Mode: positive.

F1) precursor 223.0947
105.072	8
128.061	7
138.964	8
142.979	9
143.996	10
149.022	100	C8H5O3+
150.024	15
151.030	9
151.076	9	C9H11O2+
159.120	11
164.051	9
167.033	9	C8H7O4+
184.088	8
191.119	10
195.100	8	C11H15O3+
205.116	8
209.008	8
223.091	15
Result: Tentative composition C12H15O4+. Confidence 0.86. Retention 4.2 min.
Structure candidates for C12H14O4 [M+H]+, most likely first: 0.15 Diethyl phthalate, CCOC(=O)c1ccccc1C(=O)OCC; 0.85 something else

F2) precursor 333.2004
105.033	32	C7H5O+
106.033	7
119.959	6
121.099	6
134.127	6
149.059	100	C9H9O2+
150.064	12
163.115	6
169.204	6
174.114	7
255.155	6	C12H24NaO4+
267.070	6
273.098	6
293.184	6
299.182	6
317.218	6
331.186	7
333.201	8	precursor
Result: Tentative composition C18H30NaO4+. Another ion of the same compound would help confirm this. Confidence 0.57. Retention 4.5 min.

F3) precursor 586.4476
133.084	18	C6H13O3+
177.112	10	C8H17O4+
178.114	4
221.137	4	C10H21O5+
243.232	15	C15H31O2+
244.236	3
287.258	9	C17H35O3+
301.139	3
309.190	6	C14H29O7+
331.284	4
397.241	4
415.248	7	C18H39O10+
416.254	6
481.375	4	C25H53O8+
569.424	40	C29H61O10+
570.425	14
571.430	4
586.451	100	precursor
Result: The ion is C29H64NO10+. This scan alone may not settle the call. Confidence 0.91. Retention 6.3 min.

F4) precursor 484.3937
112.087	9
120.079	8	C8H10N+
126.093	12
138.090	26	C8H12NO+
163.072	8
163.148	8	C12H19+
293.218	8
328.316	10	C20H42NO2+
418.365	11	C27H48NO2+
430.377	10
436.373	15	C27H50NO3+
437.376	11
448.381	11	C28H50NO3+
466.386	100	C28H52NO4+
467.394	29
481.258	10
482.271	16
482.360	10
Result: Tentative composition C28H54NO5+. This scan alone may not settle the call. Confidence 0.72. Retention 7.5 min.

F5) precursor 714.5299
133.084	9	C6H13O3+
177.088	15
275.201	7	C18H27O2+
276.155	8
283.262	100	C18H35O2+
284.264	24
365.128	7
377.193	10	C21H29O6+
481.281	7
634.450	7	C33H64NO10+
697.499	20	C36H73O12+
698.505	18	C35H72NO12+
699.509	7
702.985	10
703.500	10
712.498	9
713.010	8
714.535	81	precursor
Result: [M+NH4]+ of C36H72O12; a weak lead is CCCCCCCCCCCCCCCC(=O)OCCOCCOCCOCCOCCOCCOCCOCCOCCOCCO or something close to it. This scan alone may not settle the call. Confidence 0.56. Retention 7.5 min.
Structure candidates for C36H72O12 [M+NH4]+, most likely first: 0.56 CCCCCCCCCCCCCCCC(=O)OCCOCCOCCOCCOCCOCCOCCOCCOCCOCCO; 0.44 something else

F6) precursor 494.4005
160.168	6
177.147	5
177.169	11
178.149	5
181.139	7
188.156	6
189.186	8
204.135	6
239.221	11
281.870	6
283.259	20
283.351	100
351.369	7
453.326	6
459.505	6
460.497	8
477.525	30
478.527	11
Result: The ion is C26H56NO7+. This scan alone may not settle the call. Retention 7.7 min.

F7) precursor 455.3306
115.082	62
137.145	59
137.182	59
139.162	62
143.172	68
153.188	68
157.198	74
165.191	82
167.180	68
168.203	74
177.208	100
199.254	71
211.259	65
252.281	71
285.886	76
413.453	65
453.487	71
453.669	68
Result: The ion is C24H48NaO6+. Another ion of the same compound would help confirm this. Some main peaks are unassigned, so the spectrum may be mixed. Retention 7.7 min.

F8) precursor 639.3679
116.084	5
133.085	6	C6H13O3+
136.080	4
147.042	4
157.100	4	C12H13+
175.129	6
214.106	4
265.266	4
269.714	4
538.443	4
555.459	6
556.467	7
559.417	100	C29H60NaO8+
560.419	42
561.416	9
562.430	5
636.453	4
637.421	7
Result: Tentative composition C29H60NaO11S+. Another ion of the same compound would help confirm this. Confidence 0.71. Retention 8.3 min.

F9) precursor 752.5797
95.075	10
117.087	9
118.096	9
146.101	9
149.026	9
181.151	9
227.198	100	C14H27O2+
228.203	34
244.162	12
283.261	19	C18H35O2+
407.365	10	C30H47+
483.399	9
485.272	11
749.515	11
750.521	11
750.570	12
750.647	19
752.586	93	precursor
Result: [M+NH4]+ of C40H78O11; a weak lead is CCCCCCCCCCCC(=O)OCCOCCOCCOCCOCCOCCOCCOCCOC(=O)CCCCCCCCCCC or something close to it. This scan alone may not settle the call. Confidence 0.62. Retention 9.2 min.
Structure candidates for C40H78O11 [M+NH4]+, most likely first: 0.62 CCCCCCCCCCCC(=O)OCCOCCOCCOCCOCCOCCOCCOCCOC(=O)CCCCCCCCCCC; 0.38 something else

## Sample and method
Sample origin: Homo sapiens
Acquired on: maXis
Material: skin swab
Title: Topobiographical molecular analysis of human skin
